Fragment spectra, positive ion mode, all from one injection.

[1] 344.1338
strong (>30%): 123.0439 [C7H7O2+] 136.0757 [C8H10NO+] 147.0445 [C9H7O2+] 148.0748 [C9H10NO+] 165.0542 [C9H9O3+] 280.1183 [C14H18NO5+ (loss of CH2O2 + H2O)] 308.1120 [C15H18NO6+ (loss of 2 H2O)] 326.1229 [C15H20NO7+ (loss of H2O)]
medium (5-30%): 85.0289 [C4H5O2+] 107.0490 [C7H7O+] 112.0415 119.0487 [C8H7O+] 121.0651 [C8H9O+] 127.0391 [C6H7O3+] 133.0336 135.0695 144.0649 [C6H10NO3+] 145.0504 [C6H9O4+] 146.0587 156.0642 160.0756 [C10H10NO+] 161.0683 162.0781 172.0747 178.0859 [C10H12NO2+] 182.0824 184.0626 194.0830 202.0743 214.0880 260.0907 262.1088 269.0576 281.1203 309.1147 326.0799
Which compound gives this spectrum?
Likely N-Fructosyl tyrosine, O=C(O)C(Cc1ccc(O)cc1)NCC1(O)OC(CO)C(O)C1O or a close isomer (C15H21NO8, [M+H]+). (p = 0.80). Retention 0.4 min.
Chance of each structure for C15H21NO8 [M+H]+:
  N-(1-deoxy-fructopyranos-1-yl)-tyrosine betaine, O=C(O)C(Cc1ccc(O)cc1)NCC1(O)OCC(O)C(O)C1O 0.16
  N-Fructosyl tyrosine, O=C(O)C(Cc1ccc(O)cc1)NCC1(O)OC(CO)C(O)C1O 0.16
  O=C(O)C(Cc1ccc(O)cc1)NCC(=O)C(O)C(O)C(O)CO 0.04
  not listed 0.64

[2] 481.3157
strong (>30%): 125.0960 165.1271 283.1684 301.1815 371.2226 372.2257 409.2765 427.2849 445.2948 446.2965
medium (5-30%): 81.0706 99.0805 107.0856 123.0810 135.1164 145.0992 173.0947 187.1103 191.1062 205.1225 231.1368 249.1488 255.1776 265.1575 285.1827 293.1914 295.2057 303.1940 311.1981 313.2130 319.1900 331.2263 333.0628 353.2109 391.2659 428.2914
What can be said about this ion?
Likely Ecdysterone, CC(C)(O)CCC(O)C(C)(O)C1CCC2(O)C3=CC(=O)C4CC(O)C(O)CC4(C)C3CCC12C or a close isomer (C27H44O7, [M+H]+). Retention 3.9 min.

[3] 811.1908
strong (>30%): 479.1375 [C17H28NaO14+] 811.1893 [precursor]
medium (5-30%): 130.0479 196.1348 217.0818 347.0930 480.1389
Identity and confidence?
Tentative composition C33H40NaO22+. Class: Flavonoids. (p = 0.72). Retention 3.5 min.

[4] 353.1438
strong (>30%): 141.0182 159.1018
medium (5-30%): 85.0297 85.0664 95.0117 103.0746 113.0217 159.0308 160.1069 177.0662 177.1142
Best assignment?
Small ions: 159.1018 C8H15O3+, 141.0182 C6H5O4+. Retention 3.0 min.

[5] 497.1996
strong (>30%): 335.1465 [C16H24NaO6+] 497.1985 [precursor]
medium (5-30%): 177.0521 [C8H10NaO3+] 205.0470 [C9H10NaO4+] 334.1383 [C16H23NaO6+•] 336.1488
weak (<5%): 145.0307 162.0635 163.0419 185.0394 193.0945
Identity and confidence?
C22H34NaO11+; most likely C22H34O11 as [M+Na]+. No structure assigned. (p = 0.77). Retention 4.3 min.

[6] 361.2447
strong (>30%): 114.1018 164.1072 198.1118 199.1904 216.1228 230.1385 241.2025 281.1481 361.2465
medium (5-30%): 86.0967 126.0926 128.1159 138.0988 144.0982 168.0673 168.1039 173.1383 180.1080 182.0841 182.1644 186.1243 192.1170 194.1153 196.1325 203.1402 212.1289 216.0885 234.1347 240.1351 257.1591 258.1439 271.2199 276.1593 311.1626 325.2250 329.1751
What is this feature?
Mass differences fit 2 H2O to 325.2250. Small ions: 164.1072 C10H14NO+, 86.0967 C5H12N+. Retention 0.5 min.

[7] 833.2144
strong (>30%): 177.0541 [C10H9O3+] 333.0618 339.1067 [C16H19O8+]
medium (5-30%): 127.0405 178.0585 195.0645 [C10H11O4+] 321.0960 [C16H17O7+] 334.0655
weak (<5%): 177.0182 340.1104
Annotation?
[M+H]+ of C38H40O21; a weak lead is COc1cc(C=CC(=O)OC2C(OCC3OC(Oc4c(-c5ccc(O)c(O)c5)oc5cc(O)c(OC)c(O)c5c4=O)C(O)C(O)C3O)OC(CO)C(O)C2O)ccc1O or something close to it. (p = 0.53). Retention 4.0 min.
Chance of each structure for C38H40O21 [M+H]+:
  COc1cc(C=CC(=O)OC2C(OCC3OC(Oc4c(-c5ccc(O)c(O)c5)oc5cc(O)c(OC)c(O)c5c4=O)C(O)C(O)C3O)OC(CO)C(O)C2O)ccc1O 0.15
  COc1cc(C=CC(=O)OC2C(OC3C(Oc4c(-c5ccc(O)c(O)c5)oc5cc(O)c(OC)c(O)c5c4=O)OC(CO)C(O)C3O)OC(CO)C(O)C2O)ccc1O (in silico) 0.04
  not listed 0.81

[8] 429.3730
strong (>30%): 147.1165 [C11H15+] 175.1120 [C12H15O+] 411.3618 [C29H47O+ (loss of H2O)] 412.3646 429.3701 [precursor]
medium (5-30%): 95.0856 [C7H11+] 109.1018 [C8H13+] 119.0874 121.0658 [C8H9O+] 121.1011 [C9H13+] 123.1167 [C9H15+] 131.0878 133.1019 [C10H13+] 135.1184 145.1018 [C11H13+] 149.0951 149.1324 [C11H17+] 157.1007 [C12H13+] 159.1152 161.0951 161.1329 [C12H17+] 163.1114 [C11H15O+] 163.1452 171.1161 [C13H15+] 177.1244 185.1330 [C14H17+] 187.1480 [C14H19+] 189.1264 199.1480 [C15H19+] 211.1461 215.1435 [C15H19O+] 217.1574 229.1572 253.1933 271.2036 393.3539
What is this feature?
C29H49O2+; most likely C29H48O2 as [M+H]+. No structure assigned. (p = 0.78). Retention 9.9 min.
Chance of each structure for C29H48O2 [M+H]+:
  CCC(CCC(C)C1CCC2C3C(=O)C=C4CC(O)CCC4(C)C3CCC12C)C(C)C 0.12
  CCC(CCC(C)C1CCC2C3C(C=O)=C4CC(O)CCC4(C)C3CCC12C)C(C)C 0.08
  Stigmastane-3,6-dione, CCC(CCC(C)C1CCC2C3CC(=O)C4CC(=O)CCC4(C)C3CCC12C)C(C)C 0.04
  not listed 0.76

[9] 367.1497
strong (>30%): 144.0806 [C10H10N+] 146.0602 [C9H8NO+] 156.0811 [C11H10N+] 188.0706 [C11H10NO2+]
medium (5-30%): 118.0662 130.0637 132.0784 145.0832 147.0625 154.0503 [C7H8NO3+] 159.0897 168.0817 [C12H10N+] 169.0859 [C9H13O3+] 170.0619 172.0609 [C7H10NO4+] 182.0955 183.0907 189.0759 202.0822 218.0650 [C8H12NO6+] 229.0954 [C10H15NO5+•] 230.0842 240.1018 [C15H14NO2+] 258.1144 270.1004 271.1026 276.1221 303.1338 [C16H19N2O4+ (loss of CH2O2 + H2O)] 331.1273 332.1128 [C17H18NO6+ (loss of H2O + NH3)] 333.1090 [C16H17N2O6+ (loss of CH6O)] 349.1423
weak (<5%): 160.0770 200.0615 220.0809 [C8H14NO6+] 241.0978
Annotation?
[M+H]+ of C17H22N2O7, probably 1-beta-D-Glucopyranosyl-L-tryptophan, NC(Cc1cn(C2OC(CO)C(O)C(O)C2O)c2ccccc12)C(=O)O. (p = 0.71). Retention 0.8 min.
Chance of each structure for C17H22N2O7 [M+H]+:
  1-beta-D-Glucopyranosyl-L-tryptophan, NC(Cc1cn(C2OC(CO)C(O)C(O)C2O)c2ccccc12)C(=O)O 0.71
  Tryptophan 2-C-mannoside, NC(Cc1c(C2OC(CO)C(O)C(O)C2O)[nH]c2ccccc12)C(=O)O 0.09
  not listed 0.20

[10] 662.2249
strong (>30%): 161.0602 [C10H9O2+] 193.0848 [C9H11N3O2+•] 308.0927
medium (5-30%): 105.0698 [C8H9+] 133.0656 [C9H9O+] 162.0234 162.0629 179.0486 194.0913 233.0589 309.0935 310.0863 500.1695 [C21H30N3O9S+] 622.0265
weak (<5%): 134.0658 143.0616 180.0507 662.2250 [precursor]
What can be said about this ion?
C27H40N3O14S+; most likely C27H39N3O14S as [M+H]+. No structure assigned. (p = 0.83). Retention 3.2 min.
Chance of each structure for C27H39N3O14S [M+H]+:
  COc1cc(C=CCSCC(NC(=O)CCC(N)C(=O)O)C(=O)NCC(=O)O)cc(OC)c1OC1OC(CO)C(O)C(O)C1O (in silico) 0.21
  not listed 0.79

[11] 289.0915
strong (>30%): 97.0291 [C5H5O2+] 109.0291 [C6H5O2+] 127.0389 [C6H7O3+] 130.0500
medium (5-30%): 81.0340 [C5H5O+] 84.0443 85.0290 [C4H5O2+] 99.0445 [C5H7O2+] 107.0495 [C7H7O+] 110.0327 115.0375 123.0460 128.0410 129.0180 [C5H5O4+] 135.0422 137.0253 139.0012 149.0594 [C9H9O2+] 150.0560 151.0399 [C8H7O3+] 155.0273 163.0385 [C9H7O3+] 165.0546 [C9H9O3+] 182.0834 186.0765 191.0408 200.0438 223.0591
weak (<5%): 111.0093 112.0787 114.0562 125.0236 [C6H5O3+] 139.0413 145.0500 [C6H9O4+] 147.0358 193.0495 [C10H9O4+ (loss of C2H8O4)]
What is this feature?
Tentative composition C12H17O8+. This ion alone may not settle the call. (p = 0.63). Retention 0.3 min.

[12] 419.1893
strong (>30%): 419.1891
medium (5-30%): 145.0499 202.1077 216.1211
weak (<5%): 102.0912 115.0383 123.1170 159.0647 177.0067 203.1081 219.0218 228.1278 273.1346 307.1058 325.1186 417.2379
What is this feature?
Small ions: 145.0499 C6H9O4+, 123.1170 C9H15+, 102.0912 C5H12NO+. Retention 3.5 min.

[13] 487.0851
strong (>30%): 185.0431 [C6H10NaO5+] 325.0325 [C15H10NaO7+] 487.0841 [precursor]
medium (5-30%): 147.0444 [C9H7O2+] 191.1424 303.0523 324.0242 [C15H9NaO7+•] 326.0359 377.0089 378.0190 [C14H11NaO11+•] 395.0286
weak (<5%): 127.0392 [C6H7O3+] 173.1324 [C13H17+]
What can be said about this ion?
Likely Hyperoside, O=c1c(OC2OC(CO)C(O)C(O)C2O)c(-c2ccc(O)c(O)c2)oc2cc(O)cc(O)c12 or a close isomer (C21H20O12, [M+Na]+). Class: Flavonoids. (p = 0.89). Retention 3.8 min.
Chance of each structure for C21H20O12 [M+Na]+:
  Hyperoside, O=c1c(OC2OC(CO)C(O)C(O)C2O)c(-c2ccc(O)c(O)c2)oc2cc(O)cc(O)c12 0.38
  Spiraeoside, O=c1c(O)c(-c2ccc(OC3OC(CO)C(O)C(O)C3O)c(O)c2)oc2cc(O)cc(O)c12 0.04
  not listed 0.58

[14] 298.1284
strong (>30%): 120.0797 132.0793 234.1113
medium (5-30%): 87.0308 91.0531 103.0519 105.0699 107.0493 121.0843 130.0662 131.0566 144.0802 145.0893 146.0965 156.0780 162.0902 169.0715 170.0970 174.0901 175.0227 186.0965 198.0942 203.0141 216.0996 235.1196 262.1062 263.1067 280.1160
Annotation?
Tentative composition C14H20NO6+. This spectrum alone may not be enough to confirm it. Retention 0.6 min.

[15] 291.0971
strong (>30%): 130.0656 [C9H8N+] 132.0805 [C9H10N+] 146.0589 159.0915 [C10H11N2+] 170.0604 [C11H8NO+] 185.0712 [C11H9N2O+] 188.0703 [C11H10NO2+]
medium (5-30%): 118.0660 [C8H8N+] 131.0681 142.0630 144.0813 [C10H10N+] 156.0791 157.0765 [C10H9N2+] 158.0862 160.0755 [C10H10NO+] 160.0932 184.0752 [C12H10NO+] 186.0732 200.0695 201.1007 227.0815 [C13H11N2O2+ (loss of CH2O2 + H2O)] 228.0820 245.0922 [C13H13N2O3+ (loss of CH2O2)]
weak (<5%): 115.0525 117.0566 133.0854 143.0712 [C7H11O3+] 158.0574 167.0604 169.0745 171.0673 183.0907 189.0757 199.0883 231.0779
What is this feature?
[M+H]+ of C14H14N2O5; best candidate, uncertain: Malonyltryptophan, O=C(O)CC(=O)NC(Cc1c[nH]c2ccccc12)C(=O)O. (p = 0.67). Retention 3.6 min.
Chance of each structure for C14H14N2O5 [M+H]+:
  Malonyltryptophan, O=C(O)CC(=O)NC(Cc1c[nH]c2ccccc12)C(=O)O 0.67
  not listed 0.33

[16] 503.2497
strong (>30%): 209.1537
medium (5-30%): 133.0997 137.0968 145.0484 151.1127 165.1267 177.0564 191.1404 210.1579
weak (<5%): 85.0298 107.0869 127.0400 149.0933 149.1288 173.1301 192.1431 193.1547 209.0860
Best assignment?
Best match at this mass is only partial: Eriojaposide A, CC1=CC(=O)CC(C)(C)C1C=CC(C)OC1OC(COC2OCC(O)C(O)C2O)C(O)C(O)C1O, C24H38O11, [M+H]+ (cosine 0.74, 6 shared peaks). Retention 3.9 min.

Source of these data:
Source given for the study: food fermentation metagenome
Instrument: maXis
Preparation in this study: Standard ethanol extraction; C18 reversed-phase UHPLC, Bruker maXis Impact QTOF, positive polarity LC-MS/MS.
Food category: Fruit_or_vegetable_smoothie_mixtures_probiotic
Extract: ethanol
Method: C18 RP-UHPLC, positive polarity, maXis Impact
Material: probiotic super smoothie
Study: GFOP - Food - Plate18 fermentedLQ
